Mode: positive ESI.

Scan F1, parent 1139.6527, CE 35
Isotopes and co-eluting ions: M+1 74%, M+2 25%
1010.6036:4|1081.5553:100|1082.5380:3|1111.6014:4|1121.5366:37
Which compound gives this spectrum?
Ion formula probably C60H92KN8O11+. Another ion of the same compound would help confirm this. Much of the strong signal is not assigned to this ion. RT = 3300 s

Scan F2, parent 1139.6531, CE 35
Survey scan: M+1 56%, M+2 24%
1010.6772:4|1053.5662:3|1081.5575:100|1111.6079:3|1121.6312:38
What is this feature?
Ion formula probably C60H92KN8O11+. Another ion of the same compound would help confirm this. Much of the strong signal is not assigned to this ion. RT = 2962 s

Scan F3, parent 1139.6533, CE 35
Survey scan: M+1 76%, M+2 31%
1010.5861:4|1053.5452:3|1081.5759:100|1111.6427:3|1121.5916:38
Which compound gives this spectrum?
Tentatively Aureobasidin A, CCC(C)C1NC(=O)C2CCCN2C(=O)C(Cc2ccccc2)N(C)C(=O)C(Cc2ccccc2)NC(=O)C(C(C)C)N(C)C(=O)C(C(C)CC)OC(=O)C(C(C)(C)O)N(C)C(=O)C(CC(C)C)NC(=O)C(C(C)C)N(C)C1=O or a related isomer (C60H92N8O11, [M+K]+). Another ion of the same compound would help confirm this. RT = 3298 s.
Annotated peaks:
- 1081.5759 = C56H82KN8O11+ loss of C4H10

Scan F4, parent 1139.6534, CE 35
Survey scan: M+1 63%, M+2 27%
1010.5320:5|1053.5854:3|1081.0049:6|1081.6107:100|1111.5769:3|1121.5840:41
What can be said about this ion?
Tentatively Aureobasidin A, CCC(C)C1NC(=O)C2CCCN2C(=O)C(Cc2ccccc2)N(C)C(=O)C(Cc2ccccc2)NC(=O)C(C(C)C)N(C)C(=O)C(C(C)CC)OC(=O)C(C(C)(C)O)N(C)C(=O)C(CC(C)C)NC(=O)C(C(C)C)N(C)C1=O or a related isomer (C60H92N8O11, [M+K]+). Another ion of the same compound would help confirm this. RT = 2964 s.
Annotated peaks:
- 1081.6107 = C57H86KN8O10+ loss of C3H6O

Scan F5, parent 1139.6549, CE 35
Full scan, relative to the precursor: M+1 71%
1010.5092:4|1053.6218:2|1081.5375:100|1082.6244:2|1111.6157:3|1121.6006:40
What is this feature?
Ion formula probably C60H92KN8O11+. Another ion of the same compound would help confirm this. Much of the strong signal is not assigned to this ion. RT = 3285 s

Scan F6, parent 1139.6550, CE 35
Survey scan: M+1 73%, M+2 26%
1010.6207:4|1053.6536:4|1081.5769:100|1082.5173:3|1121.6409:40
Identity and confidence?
Tentatively Aureobasidin A, CCC(C)C1NC(=O)C2CCCN2C(=O)C(Cc2ccccc2)N(C)C(=O)C(Cc2ccccc2)NC(=O)C(C(C)C)N(C)C(=O)C(C(C)CC)OC(=O)C(C(C)(C)O)N(C)C(=O)C(CC(C)C)NC(=O)C(C(C)C)N(C)C1=O or a related isomer (C60H92N8O11, [M+K]+). Another ion of the same compound would help confirm this. RT = 2959 s.
Annotated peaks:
- 1121.6409 = C60H90KN8O10+ loss of H2O
- 1081.5769 = C56H82KN8O11+ loss of C4H10

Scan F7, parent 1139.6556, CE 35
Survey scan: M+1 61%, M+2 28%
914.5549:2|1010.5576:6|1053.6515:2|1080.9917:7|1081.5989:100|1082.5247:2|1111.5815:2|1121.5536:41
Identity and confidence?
Tentatively Aureobasidin A, CCC(C)C1NC(=O)C2CCCN2C(=O)C(Cc2ccccc2)N(C)C(=O)C(Cc2ccccc2)NC(=O)C(C(C)C)N(C)C(=O)C(C(C)CC)OC(=O)C(C(C)(C)O)N(C)C(=O)C(CC(C)C)NC(=O)C(C(C)C)N(C)C1=O or a related isomer (C60H92N8O11, [M+K]+). Another ion of the same compound would help confirm this. RT = 3288 s.
Annotated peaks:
- 1081.5989 = C58H86KN6O11+ loss of C2H6N2

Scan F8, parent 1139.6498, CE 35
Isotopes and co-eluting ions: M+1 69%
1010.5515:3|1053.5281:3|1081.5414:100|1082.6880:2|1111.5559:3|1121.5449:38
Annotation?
Ion formula probably C60H92KN8O11+. Another ion of the same compound would help confirm this. Much of the strong signal is not assigned to this ion. RT = 3282 s

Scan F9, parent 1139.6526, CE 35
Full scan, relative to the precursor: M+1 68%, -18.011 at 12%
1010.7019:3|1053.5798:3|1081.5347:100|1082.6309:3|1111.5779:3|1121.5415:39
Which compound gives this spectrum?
Ion formula probably C60H92KN8O11+. Another ion of the same compound would help confirm this. Much of the strong signal is not assigned to this ion. RT = 3295 s

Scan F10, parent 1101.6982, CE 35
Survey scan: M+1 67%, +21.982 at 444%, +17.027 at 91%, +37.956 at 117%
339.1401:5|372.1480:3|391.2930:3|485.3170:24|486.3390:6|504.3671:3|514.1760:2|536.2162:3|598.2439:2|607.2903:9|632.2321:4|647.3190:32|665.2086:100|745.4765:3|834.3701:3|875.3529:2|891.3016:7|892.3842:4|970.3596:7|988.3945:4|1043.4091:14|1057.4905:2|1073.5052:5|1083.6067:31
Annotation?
Tentatively Aureobasidin A, CCC(C)C1NC(=O)C2CCCN2C(=O)C(Cc2ccccc2)N(C)C(=O)C(Cc2ccccc2)NC(=O)C(C(C)C)N(C)C(=O)C(C(C)CC)OC(=O)C(C(C)(C)O)N(C)C(=O)C(CC(C)C)NC(=O)C(C(C)C)N(C)C1=O or a related isomer (C60H92N8O11, [M+H]+). RT = 2962 s.
Candidates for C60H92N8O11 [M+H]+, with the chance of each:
- Aureobasidin A, CCC(C)C1NC(=O)C2CCCN2C(=O)C(Cc2ccccc2)N(C)C(=O)C(Cc2ccccc2)NC(=O)C(C(C)C)N(C)C(=O)C(C(C)CC)OC(=O)C(C(C)(C)O)N(C)C(=O)C(CC(C)C)NC(=O)C(C(C)C)N(C)C1=O, p=56%
- CCC(C)C1OC(=O)C(C(C)(C)O)N(C)C(=O)C(CC(C)C)NC(=O)C(C(C)C)N(C)C(=O)C(CC(C)C)NC(=O)C2CCCN2C(=O)C(Cc2ccccc2)N(C)C(=O)C(Cc2ccccc2)NC(=O)C(C(C)C)N(C)C1=O, p=10%
- CCC(C)C1NC(=O)C2CCCN2C(=O)C(Cc2ccccc2)N(C)C(=O)C(Cc2ccccc2)NC(=O)C(C(C)C)N(C)C(=O)C(C(C)CC)OC(=O)C(C(O)CC)N(C)C(=O)C(CC(C)C)NC(=O)C(C(C)C)N(C)C1=O, p=5%
- CCC(C)C1NC(=O)C2CCCN2C(=O)C(Cc2ccccc2)N(C)C(=O)C(Cc2ccccc2)NC(=O)C(C(C)C)N(C)C(=O)C(C(C)CC)OC(=O)C(C(C)CO)N(C)C(=O)C(CC(C)C)NC(=O)C(C(C)C)N(C)C1=O, p=3%
- other, p=26%

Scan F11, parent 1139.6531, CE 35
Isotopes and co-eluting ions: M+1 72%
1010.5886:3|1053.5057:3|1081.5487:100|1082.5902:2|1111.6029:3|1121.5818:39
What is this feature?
Ion formula probably C60H92KN8O11+. Another ion of the same compound would help confirm this. Much of the strong signal is not assigned to this ion. RT = 3292 s

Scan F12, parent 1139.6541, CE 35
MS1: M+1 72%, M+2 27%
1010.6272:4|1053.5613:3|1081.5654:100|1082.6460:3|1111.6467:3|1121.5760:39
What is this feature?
Tentatively Aureobasidin A, CCC(C)C1NC(=O)C2CCCN2C(=O)C(Cc2ccccc2)N(C)C(=O)C(Cc2ccccc2)NC(=O)C(C(C)C)N(C)C(=O)C(C(C)CC)OC(=O)C(C(C)(C)O)N(C)C(=O)C(CC(C)C)NC(=O)C(C(C)C)N(C)C1=O or a related isomer (C60H92N8O11, [M+K]+). Another ion of the same compound would help confirm this. RT = 3287 s.
Annotated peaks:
- 1081.5654 = C56H82KN8O11+ loss of C4H10

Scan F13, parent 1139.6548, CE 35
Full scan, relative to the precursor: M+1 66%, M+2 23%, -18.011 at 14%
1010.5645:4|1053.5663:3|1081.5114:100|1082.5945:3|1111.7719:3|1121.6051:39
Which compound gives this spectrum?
Ion formula probably C60H92KN8O11+. Another ion of the same compound would help confirm this. Much of the strong signal is not assigned to this ion. RT = 3283 s

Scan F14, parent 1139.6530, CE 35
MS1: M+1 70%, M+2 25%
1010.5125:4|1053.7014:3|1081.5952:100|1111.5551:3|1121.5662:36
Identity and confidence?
Tentatively Aureobasidin A, CCC(C)C1NC(=O)C2CCCN2C(=O)C(Cc2ccccc2)N(C)C(=O)C(Cc2ccccc2)NC(=O)C(C(C)C)N(C)C(=O)C(C(C)CC)OC(=O)C(C(C)(C)O)N(C)C(=O)C(CC(C)C)NC(=O)C(C(C)C)N(C)C1=O or a related isomer (C60H92N8O11, [M+K]+). Another ion of the same compound would help confirm this. RT = 3290 s.
Annotated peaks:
- 1081.5952 = C58H86KN6O11+ loss of C2H6N2

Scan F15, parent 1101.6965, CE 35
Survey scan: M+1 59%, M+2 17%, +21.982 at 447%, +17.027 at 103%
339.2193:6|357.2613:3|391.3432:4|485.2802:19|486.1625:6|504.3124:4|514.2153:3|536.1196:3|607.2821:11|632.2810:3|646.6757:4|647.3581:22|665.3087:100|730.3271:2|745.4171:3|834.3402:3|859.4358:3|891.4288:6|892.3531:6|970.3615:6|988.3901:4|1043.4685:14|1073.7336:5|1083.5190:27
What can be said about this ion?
Tentatively Aureobasidin A, CCC(C)C1NC(=O)C2CCCN2C(=O)C(Cc2ccccc2)N(C)C(=O)C(Cc2ccccc2)NC(=O)C(C(C)C)N(C)C(=O)C(C(C)CC)OC(=O)C(C(C)(C)O)N(C)C(=O)C(CC(C)C)NC(=O)C(C(C)C)N(C)C1=O or a related isomer (C60H92N8O11, [M+H]+). A better scan would help confirm this. RT = 2960 s.
Candidates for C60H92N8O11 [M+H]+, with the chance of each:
- Aureobasidin A, CCC(C)C1NC(=O)C2CCCN2C(=O)C(Cc2ccccc2)N(C)C(=O)C(Cc2ccccc2)NC(=O)C(C(C)C)N(C)C(=O)C(C(C)CC)OC(=O)C(C(C)(C)O)N(C)C(=O)C(CC(C)C)NC(=O)C(C(C)C)N(C)C1=O, p=52%
- CCC(C)C1OC(=O)C(C(C)(C)O)N(C)C(=O)C(CC(C)C)NC(=O)C(C(C)C)N(C)C(=O)C(CC(C)C)NC(=O)C2CCCN2C(=O)C(Cc2ccccc2)N(C)C(=O)C(Cc2ccccc2)NC(=O)C(C(C)C)N(C)C1=O, p=8%
- CCC(C)C1NC(=O)C2CCCN2C(=O)C(Cc2ccccc2)N(C)C(=O)C(Cc2ccccc2)NC(=O)C(C(C)C)N(C)C(=O)C(C(C)CC)OC(=O)C(C(O)CC)N(C)C(=O)C(CC(C)C)NC(=O)C(C(C)C)N(C)C1=O, p=4%
- CCC(C)C1NC(=O)C2CCCN2C(=O)C(Cc2ccccc2)N(C)C(=O)C(Cc2ccccc2)NC(=O)C(C(C)C)N(C)C(=O)C(C(C)CC)OC(=O)C(C(C)CO)N(C)C(=O)C(CC(C)C)NC(=O)C(C(C)C)N(C)C1=O, p=3%
- other, p=33%

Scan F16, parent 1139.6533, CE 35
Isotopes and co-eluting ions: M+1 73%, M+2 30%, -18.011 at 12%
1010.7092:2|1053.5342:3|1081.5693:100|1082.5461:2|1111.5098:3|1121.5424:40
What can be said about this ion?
Tentatively Aureobasidin A, CCC(C)C1NC(=O)C2CCCN2C(=O)C(Cc2ccccc2)N(C)C(=O)C(Cc2ccccc2)NC(=O)C(C(C)C)N(C)C(=O)C(C(C)CC)OC(=O)C(C(C)(C)O)N(C)C(=O)C(CC(C)C)NC(=O)C(C(C)C)N(C)C1=O or a related isomer (C60H92N8O11, [M+K]+). Another ion of the same compound would help confirm this. RT = 3297 s.
Annotated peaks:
- 1081.5693 = C56H82KN8O11+ loss of C4H10

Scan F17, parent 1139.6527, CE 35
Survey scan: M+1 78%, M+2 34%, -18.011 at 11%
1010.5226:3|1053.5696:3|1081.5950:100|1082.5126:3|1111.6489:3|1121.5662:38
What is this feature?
Tentatively Aureobasidin A, CCC(C)C1NC(=O)C2CCCN2C(=O)C(Cc2ccccc2)N(C)C(=O)C(Cc2ccccc2)NC(=O)C(C(C)C)N(C)C(=O)C(C(C)CC)OC(=O)C(C(C)(C)O)N(C)C(=O)C(CC(C)C)NC(=O)C(C(C)C)N(C)C1=O or a related isomer (C60H92N8O11, [M+K]+). Another ion of the same compound would help confirm this. RT = 2960 s.
Annotated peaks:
- 1081.5950 = C58H86KN6O11+ loss of C2H6N2

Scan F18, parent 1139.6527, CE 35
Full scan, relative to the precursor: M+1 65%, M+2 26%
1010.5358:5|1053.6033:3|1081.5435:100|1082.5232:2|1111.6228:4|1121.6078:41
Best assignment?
Ion formula probably C60H92KN8O11+. Another ion of the same compound would help confirm this. Much of the strong signal is not assigned to this ion. RT = 3280 s

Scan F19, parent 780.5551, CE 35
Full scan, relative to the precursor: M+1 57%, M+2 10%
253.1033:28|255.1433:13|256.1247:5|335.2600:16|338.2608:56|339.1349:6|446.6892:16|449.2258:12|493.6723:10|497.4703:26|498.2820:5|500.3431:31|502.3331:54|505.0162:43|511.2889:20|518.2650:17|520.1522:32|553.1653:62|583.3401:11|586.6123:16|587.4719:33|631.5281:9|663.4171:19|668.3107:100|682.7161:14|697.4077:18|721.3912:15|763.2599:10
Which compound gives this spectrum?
Ion formula probably C44H79NO8P+. Much of the strong signal is not assigned to this ion. RT = 3005 s

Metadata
Organism listed for the study: Brassica oleracea var. capitata
Acquired on: LTQ-FT (Thermo Fisher Scientific)
Sample: tissue: leaf; cultivar: Satsuki Jouou; organism: Brassica oleracea var. capitata
Data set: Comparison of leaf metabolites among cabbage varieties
